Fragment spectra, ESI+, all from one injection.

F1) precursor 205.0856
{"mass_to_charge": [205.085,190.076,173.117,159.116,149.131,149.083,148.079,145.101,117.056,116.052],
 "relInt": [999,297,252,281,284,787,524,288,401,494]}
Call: Tentative composition C12H13O3+. This scan alone may not settle the call. RT 1156 s.

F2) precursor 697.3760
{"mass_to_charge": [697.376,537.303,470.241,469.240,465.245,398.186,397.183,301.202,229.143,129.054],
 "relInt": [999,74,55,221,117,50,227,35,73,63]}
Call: Tentative composition C34H58NaO13+. (p = 0.59). RT 1159 s.

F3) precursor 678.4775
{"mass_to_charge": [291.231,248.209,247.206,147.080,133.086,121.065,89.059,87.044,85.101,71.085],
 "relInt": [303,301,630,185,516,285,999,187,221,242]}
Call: Tentatively CC(C)CCCCCCc1ccc(OCCOCCOCCOCCOCCOCCOCCOCCOCCOCCO)cc1 or a related isomer (C35H64O11, [M+NH4]+). Likely class: Phenol ethers. (p = 0.52). RT 1160 s.
Chance of each structure for C35H64O11 [M+NH4]+: CCCCCCCCCc1ccc(OCCOCCOCCOCCOCCOCCOCCOCCOCCOCCO)cc1 29% | CCCCCCC(C)(C)c1ccc(OCCOCCOCCOCCOCCOCCOCCOCCOCCOCCO)cc1 14% | CC(C)C(C)CC(C)(C)c1ccc(OCCOCCOCCOCCOCCOCCOCCOCCOCCOCCO)cc1 6% | CC(C)CCCCCCc1ccc(OCCOCCOCCOCCOCCOCCOCCOCCOCCOCCO)cc1 3% | none of these 48%

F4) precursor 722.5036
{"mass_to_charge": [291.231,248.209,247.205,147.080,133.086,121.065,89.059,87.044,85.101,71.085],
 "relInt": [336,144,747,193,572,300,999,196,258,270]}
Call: Tentatively CCCCCCCCCc1ccc(OCCOCCOCCOCCOCCOCCOCCOCCOCCOCCOCCO)cc1 or a related isomer (C37H68O12, [M+NH4]+). Likely class: Phenol ethers. (p = 0.52). RT 1160 s.
Chance of each structure for C37H68O12 [M+NH4]+: CCCCCCCCCc1ccc(OCCOCCOCCOCCOCCOCCOCCOCCOCCOCCOCCO)cc1 37% | CCCCCCC(C)(C)c1ccc(OCCOCCOCCOCCOCCOCCOCCOCCOCCOCCOCCO)cc1 11% | CCC(C)CCC(CC)c1ccc(OCCOCCOCCOCCOCCOCCOCCOCCOCCOCCOCCO)cc1 6% | none of these 46%

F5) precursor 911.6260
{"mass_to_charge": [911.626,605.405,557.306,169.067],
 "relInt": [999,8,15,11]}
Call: Tentative composition C45H92NaO16+. This ion alone may not settle the call. RT 1163 s.

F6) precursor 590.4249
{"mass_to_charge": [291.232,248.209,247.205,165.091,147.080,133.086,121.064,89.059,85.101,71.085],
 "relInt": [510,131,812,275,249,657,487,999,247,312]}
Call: Tentatively CCCCCCCCCc1ccc(OCCOCCOCCOCCOCCOCCOCCOCCO)cc1 or a related isomer (C31H56O9, [M+NH4]+). Likely class: Phenol ethers. (p = 0.52). RT 1165 s.
Chance of each structure for C31H56O9 [M+NH4]+: CCCCCCCCCc1ccc(OCCOCCOCCOCCOCCOCCOCCOCCO)cc1 30% | CCCCCCC(C)(C)c1ccc(OCCOCCOCCOCCOCCOCCOCCOCCO)cc1 20% | none of these 50%

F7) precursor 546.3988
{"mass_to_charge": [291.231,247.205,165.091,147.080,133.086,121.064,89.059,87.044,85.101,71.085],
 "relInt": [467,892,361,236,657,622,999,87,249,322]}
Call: Tentatively CCCCCCCCCc1ccc(OCCOCCOCCOCCOCCOCCOCCO)cc1 or a related isomer (C29H52O8, [M+NH4]+). Likely class: Benzene and substituted derivatives. (p = 0.52). RT 1166 s.
Chance of each structure for C29H52O8 [M+NH4]+: CCCCCCCCCc1ccc(OCCOCCOCCOCCOCCOCCOCCO)cc1 21% | CCCCCCC(C)(C)c1ccc(OCCOCCOCCOCCOCCOCCOCCO)cc1 18% | none of these 61%

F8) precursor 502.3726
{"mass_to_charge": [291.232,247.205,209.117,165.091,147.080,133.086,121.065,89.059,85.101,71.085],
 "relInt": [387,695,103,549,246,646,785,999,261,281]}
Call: Tentatively CCCCCCCCCc1ccc(OCCOCCOCCOCCOCCOCCO)cc1 or a related isomer (C27H48O7, [M+NH4]+). Likely class: Phenol ethers. (p = 0.52). RT 1170 s.
Chance of each structure for C27H48O7 [M+NH4]+: CCCCCCCCCc1ccc(OCCOCCOCCOCCOCCOCCO)cc1 41% | CCCCCCC(C)(C)c1ccc(OCCOCCOCCOCCOCCOCCO)cc1 15% | CCCCCCCCCc1ccccc1OCCOCCOCCOCCOCCOCCO 5% | none of these 39%

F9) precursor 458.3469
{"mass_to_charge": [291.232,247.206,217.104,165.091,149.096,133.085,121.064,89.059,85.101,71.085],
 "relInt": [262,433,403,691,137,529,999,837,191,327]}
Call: Tentatively CCCCCCCCCc1ccc(OCCOCCOCCOCCOCCO)cc1 or a related isomer (C25H44O6, [M+NH4]+). Likely class: Benzene and substituted derivatives. (p = 0.51). RT 1172 s.
Chance of each structure for C25H44O6 [M+NH4]+: CCCCCCCCCc1ccc(OCCOCCOCCOCCOCCO)cc1 17% | CCCCCCC(C)(C)c1ccc(OCCOCCOCCOCCOCCO)cc1 13% | none of these 70%

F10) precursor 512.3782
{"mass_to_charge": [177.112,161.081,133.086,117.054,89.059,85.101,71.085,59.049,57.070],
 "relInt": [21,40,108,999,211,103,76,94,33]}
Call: Likely CCCCCCCCCCOCCOCCOCCOCCOCCOCCOCC(=O)OC or a close isomer (C25H50O9, [M+NH4]+). Likely class: Carboxylic acids and derivatives. (p = 0.73). RT 1172 s.
Chance of each structure for C25H50O9 [M+NH4]+: CCCCCCCCCCOCCOCCOCCOCCOCCOCCOCC(=O)OC 73% | none of these 27%

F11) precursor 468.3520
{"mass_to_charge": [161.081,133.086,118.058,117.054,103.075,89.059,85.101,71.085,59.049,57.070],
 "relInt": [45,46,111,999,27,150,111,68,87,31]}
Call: Likely CCCCCCCCCCOCCOCCOCCOCCOCCOCC(=O)OC or a close isomer (C23H46O8, [M+NH4]+). Likely class: Carboxylic acids and derivatives. (p = 0.74). RT 1173 s.
Chance of each structure for C23H46O8 [M+NH4]+: CCCCCCCCCCOCCOCCOCCOCCOCCOCC(=O)OC 74% | none of these 26%

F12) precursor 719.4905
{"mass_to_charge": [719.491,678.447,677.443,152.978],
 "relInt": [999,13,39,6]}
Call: Precursor loses C3H6 to 677.443. Tentative composition C36H72NaO12+. This ion alone may not settle the call. (p = 0.78). RT 1175 s.

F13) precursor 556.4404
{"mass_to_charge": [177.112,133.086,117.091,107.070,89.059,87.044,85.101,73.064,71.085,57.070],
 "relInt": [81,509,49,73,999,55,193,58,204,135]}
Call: Tentatively Octaethylene glycol monododecyl ether, CCCCCCCCCCCCOCCOCCOCCOCCOCCOCCOCCOCCO or a related isomer (C28H58O9, [M+NH4]+). Likely class: Organooxygen compounds. (p = 0.54). RT 1185 s.
Chance of each structure for C28H58O9 [M+NH4]+: Octaethylene glycol monododecyl ether, CCCCCCCCCCCCOCCOCCOCCOCCOCCOCCOCCOCCO 54% | none of these 46%

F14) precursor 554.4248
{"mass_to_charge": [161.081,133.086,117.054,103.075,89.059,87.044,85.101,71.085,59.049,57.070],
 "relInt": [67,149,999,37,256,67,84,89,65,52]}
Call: Tentatively CCCCCCCCCCCCCOCCOCCOCCOCCOCCOCCOCC(=O)OC or a related isomer (C28H56O9, [M+NH4]+). Likely class: Carboxylic acids and derivatives. (p = 0.51). RT 1204 s.
Chance of each structure for C28H56O9 [M+NH4]+: CCCCCCCCCCCCCOCCOCCOCCOCCOCCOCCOCC(=O)OC 41% | CCCCCCCCCCCCOCCOCCOCCOCCOCCOCCOCCC(=O)OC 5% | none of these 54%

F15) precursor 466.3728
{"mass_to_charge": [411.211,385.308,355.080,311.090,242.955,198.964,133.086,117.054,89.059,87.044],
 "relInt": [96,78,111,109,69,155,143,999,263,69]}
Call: Likely CCCCCCCCCCCCCOCCOCCOCCOCCOCC(=O)OC or a close isomer (C24H48O7, [M+NH4]+). Likely class: Carboxylic acids and derivatives. (p = 0.71). RT 1212 s.
Chance of each structure for C24H48O7 [M+NH4]+: CCCCCCCCCCCCCOCCOCCOCCOCCOCC(=O)OC 71% | none of these 29%

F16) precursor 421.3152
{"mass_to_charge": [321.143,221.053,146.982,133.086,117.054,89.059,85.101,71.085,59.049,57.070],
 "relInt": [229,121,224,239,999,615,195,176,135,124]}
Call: Likely formula C22H44O7 ([M+H]+, ion C22H45O7+). (p = 0.85). RT 1212 s.
Chance of each structure for C22H44O7 [M+H]+: CCCCCCCCCCCOCCOCCOCCOCCOCC(=O)OC (in silico) 10% | none of these 90%

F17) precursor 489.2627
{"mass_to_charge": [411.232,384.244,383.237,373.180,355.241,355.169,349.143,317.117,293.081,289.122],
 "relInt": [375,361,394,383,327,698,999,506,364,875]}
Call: Candidate ion formulas, none certain: C31H37O5+, score 0.85. RT 1213 s.

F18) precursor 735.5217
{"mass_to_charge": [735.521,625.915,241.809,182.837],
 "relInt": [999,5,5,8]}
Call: Tentative composition C37H76NaO12+. This ion alone may not settle the call. RT 1228 s.

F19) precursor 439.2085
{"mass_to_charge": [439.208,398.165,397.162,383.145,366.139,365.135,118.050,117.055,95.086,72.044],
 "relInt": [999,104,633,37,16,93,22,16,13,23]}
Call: Precursor loses C3H6 to 397.162. Tentative composition C24H32NaO6+. (p = 0.51). RT 1230 s.

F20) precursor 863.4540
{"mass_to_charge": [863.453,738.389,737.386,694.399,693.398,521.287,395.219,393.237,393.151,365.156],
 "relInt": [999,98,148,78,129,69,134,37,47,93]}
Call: Likely formula C47H68O13 ([M+Na]+, ion C47H68NaO13+). This ion alone may not settle the call. (p = 0.87). RT 1230 s.

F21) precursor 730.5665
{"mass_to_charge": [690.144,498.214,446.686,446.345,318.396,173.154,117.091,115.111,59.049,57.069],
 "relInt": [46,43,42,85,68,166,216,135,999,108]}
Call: Likely formula C37H76O12 ([M+NH4]+, ion C37H80NO12+). Likely class: Organooxygen compounds. (p = 0.86). RT 1231 s.
Chance of each structure for C37H76O12 [M+NH4]+: CCCCOCC(C)OCC(C)OCC(C)OCC(C)OCC(C)OCC(C)OCC(C)OCC(C)OCC(C)OCC(C)OCC(C)O 35% | CCCCOC(C)COC(C)COC(C)COC(C)COC(C)COC(C)COC(C)COC(C)COC(C)COC(C)COC(C)CO 20% | CCCCOCCCOCCCOCCCOCCCOCCCOCCCOCCCOCCCOCCCOCCCOCCCO 3% | none of these 42%

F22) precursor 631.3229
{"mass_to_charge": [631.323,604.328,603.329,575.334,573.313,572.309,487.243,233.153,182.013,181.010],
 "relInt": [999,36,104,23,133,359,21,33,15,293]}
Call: Precursor loses CO to 603.329. Tentative composition C36H48NaO8+. (p = 0.51). RT 1239 s.

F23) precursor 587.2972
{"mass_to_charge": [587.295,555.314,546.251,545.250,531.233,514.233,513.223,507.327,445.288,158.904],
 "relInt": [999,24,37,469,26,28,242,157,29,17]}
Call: Precursor loses C3H6 to 545.250. Tentative composition C34H44NaO7+. This scan alone may not settle the call. (p = 0.72). RT 1240 s.

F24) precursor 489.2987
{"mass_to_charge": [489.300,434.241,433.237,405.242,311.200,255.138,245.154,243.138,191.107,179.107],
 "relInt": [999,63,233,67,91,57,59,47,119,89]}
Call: Tentative composition C32H41O4+. (p = 0.67). RT 1241 s.

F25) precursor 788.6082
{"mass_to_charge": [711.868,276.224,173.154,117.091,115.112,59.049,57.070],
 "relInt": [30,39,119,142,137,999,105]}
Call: Likely formula C40H82O13 ([M+NH4]+, ion C40H86NO13+). Likely class: Organooxygen compounds. (p = 0.87). RT 1249 s.
Chance of each structure for C40H82O13 [M+NH4]+: CCCCOCC(C)OCC(C)OCC(C)OCC(C)OCC(C)OCC(C)OCC(C)OCC(C)OCC(C)OCC(C)OCC(C)OCC(C)O 40% | CCCCOC(C)COC(C)COC(C)COC(C)COC(C)COC(C)COC(C)COC(C)COC(C)COC(C)COC(C)COC(C)CO 26% | none of these 34%

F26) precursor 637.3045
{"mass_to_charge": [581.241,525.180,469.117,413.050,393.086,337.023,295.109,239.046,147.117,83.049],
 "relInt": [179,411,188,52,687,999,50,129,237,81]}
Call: Precursor loses C4H8 to 581.241. [M+H]+ of C33H50O8P2; best candidate, uncertain: CC(C)(C)c1ccc(OP2(=O)OCC3(CO2)COP(=O)(Oc2ccc(C(C)(C)C)cc2C(C)(C)C)OC3)c(C(C)(C)C)c1. (p = 0.63). RT 1253 s.
Chance of each structure for C33H50O8P2 [M+H]+: CC(C)(C)c1ccc(OP2(=O)OCC3(CO2)COP(=O)(Oc2ccc(C(C)(C)C)cc2C(C)(C)C)OC3)c(C(C)(C)C)c1 63% | none of these 37%

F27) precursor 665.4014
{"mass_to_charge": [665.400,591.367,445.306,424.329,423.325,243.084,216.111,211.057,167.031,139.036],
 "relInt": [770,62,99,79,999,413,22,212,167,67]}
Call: Candidate ion formulas, none certain: C38H58NaO8+, score 0.29. RT 1260 s.

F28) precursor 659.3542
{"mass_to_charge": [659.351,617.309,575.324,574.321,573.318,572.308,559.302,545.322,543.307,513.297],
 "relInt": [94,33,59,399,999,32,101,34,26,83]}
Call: Tentative composition C38H52NaO8+. This ion alone may not settle the call. (p = 0.79). RT 1262 s.

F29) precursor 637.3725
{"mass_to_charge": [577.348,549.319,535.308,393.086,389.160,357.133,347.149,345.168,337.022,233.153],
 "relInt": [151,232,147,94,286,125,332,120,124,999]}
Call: Likely formula C38H52O8 ([M+H]+, ion C38H53O8+). (p = 0.70). RT 1263 s.

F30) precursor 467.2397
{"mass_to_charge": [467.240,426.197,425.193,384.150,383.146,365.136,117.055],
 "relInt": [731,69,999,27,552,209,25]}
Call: Precursor loses C3H6 to 425.193. Candidate ion formulas, none certain: C21H40O9P+, score 0.68; C26H36NaO6+, score 0.25. The first would be C21H39O9P as [M+H]+. RT 1265 s.

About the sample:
Source given for the study: environmental samples
Acquired on: Q Exactive
Preparation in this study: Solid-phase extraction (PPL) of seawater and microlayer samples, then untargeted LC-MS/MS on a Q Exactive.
Material: dissolved organic matter
Setting: seaspray mesocosm
Extract: solid-phase extraction (PPL)
Study: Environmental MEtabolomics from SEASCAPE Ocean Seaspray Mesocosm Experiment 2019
